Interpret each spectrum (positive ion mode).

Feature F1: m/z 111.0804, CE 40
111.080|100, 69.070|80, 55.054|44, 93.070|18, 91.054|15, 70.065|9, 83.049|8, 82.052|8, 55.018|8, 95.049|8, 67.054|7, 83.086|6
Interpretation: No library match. Formula: undetermined. Losses from the precursor: C2H2O to 69.070. Low-mass fragments fit 95.049 C6H7O+, 93.070 C7H9+, 83.086 C6H11+, 83.049 C5H7O+, 70.065 C4H8N+, 69.070 C5H9+, 67.054 C5H7+, 55.054 C4H7+, 55.018 C3H3O+. The spectrum may be mixed. RT = 16.7 min

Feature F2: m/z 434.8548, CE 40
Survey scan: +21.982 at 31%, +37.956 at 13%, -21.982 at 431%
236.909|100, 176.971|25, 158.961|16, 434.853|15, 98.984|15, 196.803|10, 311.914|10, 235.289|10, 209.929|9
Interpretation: Reads as inorganic or metal-containing ion. Confidence 0.65. RT = 16.7 min

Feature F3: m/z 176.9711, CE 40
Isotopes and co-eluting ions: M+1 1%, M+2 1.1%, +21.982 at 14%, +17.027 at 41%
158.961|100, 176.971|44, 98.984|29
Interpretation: Tentatively Medronic acid, O=P(O)(O)CP(=O)(O)O or a related isomer (CH6O6P2, [M+H]+). Likely class: Organic phosphonic acids and derivatives. Confidence 0.53. RT = 16.7 min.
Fragment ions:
- 158.961 = CH5O5P2+ loss of H2O
- 176.971 = precursor
Chance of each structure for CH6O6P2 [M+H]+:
- Medronic acid, O=P(O)(O)CP(=O)(O)O (47%)
- none of these (53%)

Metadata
Acquired on: Thermo Q Exactive HF-X Orbitrap
Method: data-dependent MS/MS, positive mode
Run type: pooled QC
Sample: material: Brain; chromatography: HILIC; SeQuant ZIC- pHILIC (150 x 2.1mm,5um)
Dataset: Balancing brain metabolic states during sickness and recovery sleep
